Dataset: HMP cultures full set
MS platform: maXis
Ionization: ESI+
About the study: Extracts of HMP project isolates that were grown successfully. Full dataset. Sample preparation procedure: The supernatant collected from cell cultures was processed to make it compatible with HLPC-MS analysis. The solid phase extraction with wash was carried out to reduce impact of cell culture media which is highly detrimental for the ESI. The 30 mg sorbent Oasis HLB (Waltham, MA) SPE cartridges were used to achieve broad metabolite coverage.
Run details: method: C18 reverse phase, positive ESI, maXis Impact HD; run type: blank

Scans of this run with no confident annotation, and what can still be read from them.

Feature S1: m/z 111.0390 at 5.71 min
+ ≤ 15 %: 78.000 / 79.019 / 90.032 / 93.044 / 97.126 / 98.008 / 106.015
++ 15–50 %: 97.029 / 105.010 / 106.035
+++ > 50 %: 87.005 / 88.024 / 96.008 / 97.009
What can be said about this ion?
Unassigned.

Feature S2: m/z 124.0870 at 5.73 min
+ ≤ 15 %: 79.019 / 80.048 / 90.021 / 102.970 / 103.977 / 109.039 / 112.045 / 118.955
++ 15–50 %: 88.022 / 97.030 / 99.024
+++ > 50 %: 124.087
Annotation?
Tentative composition C6H10N3+. This scan alone may not settle the call.

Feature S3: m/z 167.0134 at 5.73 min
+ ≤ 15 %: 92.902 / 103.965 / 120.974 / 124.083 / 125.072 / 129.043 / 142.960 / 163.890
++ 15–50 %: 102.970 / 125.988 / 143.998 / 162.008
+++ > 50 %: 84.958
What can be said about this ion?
Likely inorganic or metal-containing ion.

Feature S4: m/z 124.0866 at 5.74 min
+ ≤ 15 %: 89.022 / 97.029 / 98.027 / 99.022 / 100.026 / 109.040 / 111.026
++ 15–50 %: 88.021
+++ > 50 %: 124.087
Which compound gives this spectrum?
Ion C6H10N3+, likely [M+H]+ of C6H9N3; structure open.

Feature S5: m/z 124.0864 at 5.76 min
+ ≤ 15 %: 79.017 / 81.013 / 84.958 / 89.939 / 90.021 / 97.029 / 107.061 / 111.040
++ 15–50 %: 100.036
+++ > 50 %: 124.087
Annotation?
Tentative composition C6H10N3+. This scan alone may not settle the call.

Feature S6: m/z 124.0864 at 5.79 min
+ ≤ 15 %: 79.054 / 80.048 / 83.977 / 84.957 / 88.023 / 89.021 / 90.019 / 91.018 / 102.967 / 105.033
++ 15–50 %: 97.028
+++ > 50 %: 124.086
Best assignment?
Tentative composition C6H10N3+. This scan alone may not settle the call.

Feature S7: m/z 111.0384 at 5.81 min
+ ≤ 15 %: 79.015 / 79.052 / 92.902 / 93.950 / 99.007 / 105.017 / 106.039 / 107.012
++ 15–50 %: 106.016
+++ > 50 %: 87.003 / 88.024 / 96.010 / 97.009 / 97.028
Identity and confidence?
Unassigned.

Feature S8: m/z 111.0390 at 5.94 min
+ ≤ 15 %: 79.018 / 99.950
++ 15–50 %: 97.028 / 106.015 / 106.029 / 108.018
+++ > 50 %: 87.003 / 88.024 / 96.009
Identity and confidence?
No annotation.

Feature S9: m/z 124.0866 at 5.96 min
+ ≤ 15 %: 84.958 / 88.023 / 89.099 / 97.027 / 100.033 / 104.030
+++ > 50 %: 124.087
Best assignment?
Ion C6H10N3+, likely [M+H]+ of C6H9N3; structure open.

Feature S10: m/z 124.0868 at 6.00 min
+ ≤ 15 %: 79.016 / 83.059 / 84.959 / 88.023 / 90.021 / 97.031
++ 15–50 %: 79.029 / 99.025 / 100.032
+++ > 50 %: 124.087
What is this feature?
Tentative composition C6H10N3+. This scan alone may not settle the call.

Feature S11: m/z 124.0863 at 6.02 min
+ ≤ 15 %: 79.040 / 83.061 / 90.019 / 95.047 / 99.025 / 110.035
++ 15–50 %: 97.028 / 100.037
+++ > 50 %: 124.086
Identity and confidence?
The ion is C6H10N3+. This scan alone may not settle the call.

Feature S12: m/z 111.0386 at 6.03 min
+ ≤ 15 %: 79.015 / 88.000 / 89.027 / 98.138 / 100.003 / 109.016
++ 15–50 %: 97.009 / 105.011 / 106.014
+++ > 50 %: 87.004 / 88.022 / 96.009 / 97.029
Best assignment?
Unknown.

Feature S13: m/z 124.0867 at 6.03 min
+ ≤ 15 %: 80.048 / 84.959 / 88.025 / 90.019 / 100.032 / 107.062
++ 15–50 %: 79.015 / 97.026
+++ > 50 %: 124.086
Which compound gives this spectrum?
Tentative composition C6H10N3+. This scan alone may not settle the call.

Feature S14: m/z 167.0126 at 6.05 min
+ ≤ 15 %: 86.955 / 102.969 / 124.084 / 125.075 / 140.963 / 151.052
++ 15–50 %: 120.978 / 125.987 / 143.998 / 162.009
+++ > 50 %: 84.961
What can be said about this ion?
Likely inorganic or metal-containing ion.

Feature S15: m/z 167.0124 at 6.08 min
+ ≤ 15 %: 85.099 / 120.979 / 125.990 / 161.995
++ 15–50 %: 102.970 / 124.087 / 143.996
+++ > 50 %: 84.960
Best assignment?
Probably not a sample metabolite as such: calcium adduct ion, CaC5H7N2O2+.

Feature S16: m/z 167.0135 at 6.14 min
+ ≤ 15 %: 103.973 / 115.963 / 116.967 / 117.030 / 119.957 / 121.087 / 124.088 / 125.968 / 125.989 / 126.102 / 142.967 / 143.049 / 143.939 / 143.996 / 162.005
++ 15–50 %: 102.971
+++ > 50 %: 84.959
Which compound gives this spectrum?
Probably not a sample metabolite as such: calcium adduct ion, CaC5H7N2O2+. This scan alone may not settle the call.

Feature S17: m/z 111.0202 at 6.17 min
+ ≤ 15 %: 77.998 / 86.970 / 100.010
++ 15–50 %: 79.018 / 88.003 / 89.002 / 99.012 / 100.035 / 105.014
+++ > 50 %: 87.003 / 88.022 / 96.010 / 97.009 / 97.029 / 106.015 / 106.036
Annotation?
Unknown.

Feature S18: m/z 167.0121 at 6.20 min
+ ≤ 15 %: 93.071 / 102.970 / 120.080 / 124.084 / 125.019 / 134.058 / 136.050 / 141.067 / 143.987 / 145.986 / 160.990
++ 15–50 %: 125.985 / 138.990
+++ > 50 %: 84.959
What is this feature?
Probably not a sample metabolite as such: calcium adduct ion, CaC5H7N2O2+. This scan alone may not settle the call.

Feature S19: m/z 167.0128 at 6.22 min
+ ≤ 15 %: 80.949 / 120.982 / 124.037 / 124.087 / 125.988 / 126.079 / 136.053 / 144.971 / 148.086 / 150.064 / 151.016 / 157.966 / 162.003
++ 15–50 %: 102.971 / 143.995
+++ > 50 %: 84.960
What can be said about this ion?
Probably not a sample metabolite as such: calcium adduct ion, CaC5H7N2O2+. This scan alone may not settle the call.
